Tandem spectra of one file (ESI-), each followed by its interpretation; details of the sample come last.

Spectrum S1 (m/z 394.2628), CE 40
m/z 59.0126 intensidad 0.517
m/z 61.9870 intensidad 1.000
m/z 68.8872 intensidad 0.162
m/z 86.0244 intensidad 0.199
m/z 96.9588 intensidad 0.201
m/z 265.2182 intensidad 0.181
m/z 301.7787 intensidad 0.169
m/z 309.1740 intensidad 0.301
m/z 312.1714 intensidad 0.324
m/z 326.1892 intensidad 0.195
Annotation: Neutral losses: C5H7NO3 to 265.2182. Retention time: 12.3 min.

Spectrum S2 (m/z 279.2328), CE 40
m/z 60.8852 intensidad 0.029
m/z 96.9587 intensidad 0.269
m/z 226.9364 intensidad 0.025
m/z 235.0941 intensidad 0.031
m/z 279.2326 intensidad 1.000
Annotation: Composition C18H31O2-; not identified further. This scan alone may not settle the call. Retention time: 12.3 min.

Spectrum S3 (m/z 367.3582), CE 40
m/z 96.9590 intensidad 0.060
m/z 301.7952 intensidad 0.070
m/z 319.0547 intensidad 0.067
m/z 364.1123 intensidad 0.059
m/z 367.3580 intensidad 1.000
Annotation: Ion formula probably C24H47O2-. This scan alone may not settle the call. The spectrum may be mixed. Retention time: 12.3 min.

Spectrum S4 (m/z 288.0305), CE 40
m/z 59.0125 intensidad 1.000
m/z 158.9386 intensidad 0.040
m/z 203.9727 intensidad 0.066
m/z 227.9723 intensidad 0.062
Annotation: Ranked ion formulas (unconfirmed): C9H10N3O6S- (score 0.25, explains 72%). The spectrum may be mixed. Retention time: 12.3 min.

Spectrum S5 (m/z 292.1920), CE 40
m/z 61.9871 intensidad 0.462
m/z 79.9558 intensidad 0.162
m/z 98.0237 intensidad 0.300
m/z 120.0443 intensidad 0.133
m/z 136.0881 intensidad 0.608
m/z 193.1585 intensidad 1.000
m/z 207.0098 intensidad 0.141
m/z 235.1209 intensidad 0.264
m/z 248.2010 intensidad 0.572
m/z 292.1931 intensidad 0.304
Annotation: Neutral losses: CO2 to 248.2010. Retention time: 12.3 min.

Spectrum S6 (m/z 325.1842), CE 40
m/z 170.0036 intensidad 0.015
m/z 183.0113 intensidad 0.424 = C8H7O3S-
m/z 184.0189 intensidad 0.033
m/z 197.0271 intensidad 0.029 = C9H9O3S-
m/z 325.1842 intensidad 1.000 = C18H29O3S- precursor
Annotation: [M-H]- of C18H30O3S; a weak lead is 4-dodecan-6-ylbenzenesulfonic acid, CCCCCCC(CCCCC)c1ccc(S(=O)(=O)O)cc1 or something close to it. Likely class: Benzene and substituted derivatives. Retention time: 12.3 min.
Structure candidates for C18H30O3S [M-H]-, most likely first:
- 4-dodecan-3-ylbenzenesulfonic acid, CCCCCCCCCC(CC)c1ccc(S(=O)(=O)O)cc1: 30%
- 4-dodecan-2-ylbenzenesulfonic acid, CCCCCCCCCCC(C)c1ccc(S(=O)(=O)O)cc1: 9%
- 4-dodecan-6-ylbenzenesulfonic acid, CCCCCCC(CCCCC)c1ccc(S(=O)(=O)O)cc1: 3%
- 4-(4,6,8-trimethylnonan-3-yl)benzenesulfonic acid, CCC(c1ccc(S(=O)(=O)O)cc1)C(C)CC(C)CC(C)C: 3%
- something else: 55%

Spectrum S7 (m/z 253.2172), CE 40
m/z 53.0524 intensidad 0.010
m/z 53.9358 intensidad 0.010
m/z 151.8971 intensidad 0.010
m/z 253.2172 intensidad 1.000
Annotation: Composition C16H29O2-; not identified further. This scan alone may not settle the call. Retention time: 12.3 min.

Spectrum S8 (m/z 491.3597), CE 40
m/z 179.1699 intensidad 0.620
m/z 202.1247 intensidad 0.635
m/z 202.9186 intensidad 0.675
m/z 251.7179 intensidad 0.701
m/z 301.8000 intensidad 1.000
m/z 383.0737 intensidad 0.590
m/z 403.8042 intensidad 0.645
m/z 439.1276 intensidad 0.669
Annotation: Ion formula probably C26H51O8-. This scan alone may not settle the call. Much of the strong signal is not assigned to this ion. Retention time: 12.3 min.

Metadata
Organism or sample type: Homo sapiens
MS platform: Thermo Q Exactive HF hybrid Orbitrap
Preparation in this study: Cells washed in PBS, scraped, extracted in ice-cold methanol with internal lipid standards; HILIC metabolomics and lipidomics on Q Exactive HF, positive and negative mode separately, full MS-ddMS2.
Treatment: mock infection (DMEM only)
Material: A549 cells
Time: 4 days
Strain: A549
Data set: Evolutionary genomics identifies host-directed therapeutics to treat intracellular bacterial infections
